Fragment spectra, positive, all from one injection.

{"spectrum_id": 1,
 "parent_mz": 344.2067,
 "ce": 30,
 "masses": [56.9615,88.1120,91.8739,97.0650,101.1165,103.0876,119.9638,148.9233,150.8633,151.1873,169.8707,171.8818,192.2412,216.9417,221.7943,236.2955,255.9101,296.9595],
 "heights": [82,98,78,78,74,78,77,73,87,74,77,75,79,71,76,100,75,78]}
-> Tentative composition C17H30NO6+. This ion alone may not settle the call. Much of the strong signal is not assigned to this ion. It comes off at 2.1 min.

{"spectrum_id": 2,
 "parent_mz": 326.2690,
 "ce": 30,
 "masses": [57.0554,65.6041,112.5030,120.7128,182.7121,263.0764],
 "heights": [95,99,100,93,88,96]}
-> Ion formula C19H36NO3+; adduct and structure open. This scan alone may not settle the call. Much of the strong signal is not assigned to this ion. It comes off at 2.1 min.

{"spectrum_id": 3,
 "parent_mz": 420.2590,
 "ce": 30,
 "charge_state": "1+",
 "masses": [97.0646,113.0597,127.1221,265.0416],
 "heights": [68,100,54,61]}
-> Tentative composition C20H38NO8+. This scan alone may not settle the call. It comes off at 2.2 min.

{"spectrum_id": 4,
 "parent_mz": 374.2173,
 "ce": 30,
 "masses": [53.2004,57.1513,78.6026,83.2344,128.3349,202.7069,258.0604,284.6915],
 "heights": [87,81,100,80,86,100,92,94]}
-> Tentative composition C18H32NO7+. This ion alone may not settle the call. Much of the strong signal is not assigned to this ion. The spectrum may be mixed. It comes off at 2.1 min.

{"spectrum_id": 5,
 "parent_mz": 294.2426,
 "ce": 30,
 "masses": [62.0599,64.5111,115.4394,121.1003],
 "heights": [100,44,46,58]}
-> Fragments: 121.1003 C9H13+, 62.0599 C2H8NO+. A weak lead: NAE 16:3, C18H31NO2, [M+H]+. It comes off at 2.1 min.

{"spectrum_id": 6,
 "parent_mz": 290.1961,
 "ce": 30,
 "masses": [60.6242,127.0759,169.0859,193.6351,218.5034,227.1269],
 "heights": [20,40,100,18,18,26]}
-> Fragment formulas: 227.1269 C12H19O4+, 127.0759 C7H11O2+. Tentative composition C14H28NO5+. Much of the strong signal is not assigned to this ion. The spectrum may be mixed. It comes off at 2.1 min.

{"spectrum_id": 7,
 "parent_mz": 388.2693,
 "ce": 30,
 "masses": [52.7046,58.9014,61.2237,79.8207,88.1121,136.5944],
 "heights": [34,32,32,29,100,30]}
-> Tentative composition C20H38NO6+. This scan alone may not settle the call. Much of the strong signal is not assigned to this ion. The spectrum may be mixed. It comes off at 2.1 min.

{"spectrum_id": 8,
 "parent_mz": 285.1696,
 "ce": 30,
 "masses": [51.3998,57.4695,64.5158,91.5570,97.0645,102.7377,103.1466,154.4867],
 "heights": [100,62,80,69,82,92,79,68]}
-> Tentative composition C15H25O5+. This scan alone may not settle the call. Much of the strong signal is not assigned to this ion. It comes off at 2.1 min.

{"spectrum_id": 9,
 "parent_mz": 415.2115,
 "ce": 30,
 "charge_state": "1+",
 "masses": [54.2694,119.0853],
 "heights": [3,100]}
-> Tentative composition C24H31O6+. This scan alone may not settle the call. It comes off at 2.1 min.
Structure candidates, most likely first: Schizandrin, COc1cc2c(c(OC)c1OC)-c1c(cc(OC)c(OC)c1OC)CC(C)(O)C(C)C2 as [M+H-H2O]+, p=21%; CCc1ccc(C2OC3COC(c4ccc(CC)cc4)OC3C(C(O)CO)O2)cc1 as [M+H]+, p=3%; something else, p=76%

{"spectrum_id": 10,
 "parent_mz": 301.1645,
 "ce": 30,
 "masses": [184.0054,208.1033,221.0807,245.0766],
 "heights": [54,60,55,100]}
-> Tentative composition C15H25O6+. This scan alone may not settle the call. The spectrum may be mixed. It comes off at 2.1 min.

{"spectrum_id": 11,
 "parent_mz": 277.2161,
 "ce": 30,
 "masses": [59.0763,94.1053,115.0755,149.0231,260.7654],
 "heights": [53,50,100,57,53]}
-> Ion formula C18H29O2+; adduct and structure open. This ion alone may not settle the call. Much of the strong signal is not assigned to this ion. It comes off at 2.1 min.

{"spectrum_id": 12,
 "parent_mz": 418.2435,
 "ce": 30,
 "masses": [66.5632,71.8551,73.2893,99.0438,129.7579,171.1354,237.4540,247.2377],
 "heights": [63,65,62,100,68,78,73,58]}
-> Tentative composition C20H36NO8+. This scan alone may not settle the call. Much of the strong signal is not assigned to this ion. The spectrum may be mixed. It comes off at 2.2 min.

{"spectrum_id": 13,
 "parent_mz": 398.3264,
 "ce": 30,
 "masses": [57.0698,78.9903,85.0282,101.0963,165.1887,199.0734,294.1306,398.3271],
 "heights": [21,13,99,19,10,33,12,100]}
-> Tentative composition C23H44NO4+. This scan alone may not settle the call. It comes off at 2.1 min.

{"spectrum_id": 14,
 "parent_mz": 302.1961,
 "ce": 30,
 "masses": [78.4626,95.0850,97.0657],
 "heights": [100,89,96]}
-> Tentative composition C15H28NO5+. This scan alone may not settle the call. The spectrum may be mixed. It comes off at 2.1 min.

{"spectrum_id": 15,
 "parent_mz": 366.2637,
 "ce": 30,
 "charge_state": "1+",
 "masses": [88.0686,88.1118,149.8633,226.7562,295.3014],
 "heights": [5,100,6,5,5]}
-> Tentative composition C21H36NO4+. This scan alone may not settle the call. The spectrum may be mixed. It comes off at 2.1 min.

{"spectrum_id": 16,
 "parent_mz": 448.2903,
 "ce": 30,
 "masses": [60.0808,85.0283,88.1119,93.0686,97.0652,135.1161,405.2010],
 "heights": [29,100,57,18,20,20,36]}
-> By mass alone: 135.1161 C10H15+, 88.1119 C5H14N+, 85.0283 C4H5O2+, 60.0808 C3H10N+. Possible markers: 85.0283 (the acylcarnitine marker). No confident formula. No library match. The spectrum may be mixed. It comes off at 2.1 min.

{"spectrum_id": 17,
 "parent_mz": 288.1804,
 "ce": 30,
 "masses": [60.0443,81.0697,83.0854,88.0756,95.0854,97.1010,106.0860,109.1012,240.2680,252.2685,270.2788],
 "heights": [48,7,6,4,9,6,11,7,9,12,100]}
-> Tentative composition C14H26NO5+. This scan alone may not settle the call. Much of the strong signal is not assigned to this ion. The spectrum may be mixed. It comes off at 2.1 min.

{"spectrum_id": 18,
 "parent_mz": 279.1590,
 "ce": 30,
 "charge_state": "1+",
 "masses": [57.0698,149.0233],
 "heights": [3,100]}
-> Tentatively Dibutyl phthalate, CCCCOC(=O)c1ccccc1C(=O)OCCCC or a related isomer (C16H22O4, [M+H]+). Likely class: Benzene and substituted derivatives. It comes off at 2.1 min.
Structure candidates for C16H22O4 [M+H]+, most likely first: Dibutyl phthalate, CCCCOC(=O)c1ccccc1C(=O)OCCCC, p=55%; Diisobutyl phthalate, CC(C)COC(=O)c1ccccc1C(=O)OCC(C)C, p=11%; something else, p=34%

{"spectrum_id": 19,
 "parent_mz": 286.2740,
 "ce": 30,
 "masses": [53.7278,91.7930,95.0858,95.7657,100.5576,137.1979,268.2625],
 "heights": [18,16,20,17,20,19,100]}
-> Losses from the precursor: H2O to 268.2625. Ion formula C17H36NO2+; adduct and structure open. This scan alone may not settle the call. The spectrum may be mixed. It comes off at 2.2 min.

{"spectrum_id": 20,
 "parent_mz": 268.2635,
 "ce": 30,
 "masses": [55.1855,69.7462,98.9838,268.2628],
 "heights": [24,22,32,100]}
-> Tentative composition C17H34NO+. This scan alone may not settle the call. It comes off at 2.1 min.

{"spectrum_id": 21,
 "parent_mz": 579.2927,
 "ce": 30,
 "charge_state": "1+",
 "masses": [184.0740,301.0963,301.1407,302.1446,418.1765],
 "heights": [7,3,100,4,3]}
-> Ion formula C32H44NaO8+; adduct and structure open. This scan alone may not settle the call. It comes off at 2.1 min.

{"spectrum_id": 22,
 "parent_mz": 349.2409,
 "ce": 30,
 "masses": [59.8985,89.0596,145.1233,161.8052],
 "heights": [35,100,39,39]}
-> Tentative composition C17H34NO6+. The selected precursor is its M+1 isotope peak. It comes off at 2.1 min.

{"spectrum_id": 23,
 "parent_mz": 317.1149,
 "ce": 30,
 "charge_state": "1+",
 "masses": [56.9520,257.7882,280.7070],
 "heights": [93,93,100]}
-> Ion formula C16H22KO4+; adduct and structure open. This ion alone may not settle the call. Much of the strong signal is not assigned to this ion. It comes off at 2.1 min.

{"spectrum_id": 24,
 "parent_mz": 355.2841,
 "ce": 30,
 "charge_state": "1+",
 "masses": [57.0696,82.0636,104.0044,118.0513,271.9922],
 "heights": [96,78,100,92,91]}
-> Tentative composition C21H39O4+. This scan alone may not settle the call. Much of the strong signal is not assigned to this ion. The spectrum may be mixed. It comes off at 2.1 min.

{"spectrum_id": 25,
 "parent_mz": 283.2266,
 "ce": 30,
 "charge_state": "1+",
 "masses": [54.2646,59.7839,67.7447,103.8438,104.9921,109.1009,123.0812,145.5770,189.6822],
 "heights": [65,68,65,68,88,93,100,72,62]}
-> Ion formula C17H31O3+; adduct and structure open. This scan alone may not settle the call. Much of the strong signal is not assigned to this ion. The spectrum may be mixed. It comes off at 2.1 min.

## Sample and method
Mass spectrometer: Thermo Orbitrap ID-X Tribrid
Study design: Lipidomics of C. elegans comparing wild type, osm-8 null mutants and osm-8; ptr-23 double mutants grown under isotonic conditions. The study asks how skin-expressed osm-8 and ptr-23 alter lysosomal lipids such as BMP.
Run details: method: positive mode lipidomics, C18; run type: pooled QC; material: Worms; chromatography: Reversed phase; Thermo Accucore Vanquish C18+ UHPLC (100 x 2.1mm, 1.5um)
Study: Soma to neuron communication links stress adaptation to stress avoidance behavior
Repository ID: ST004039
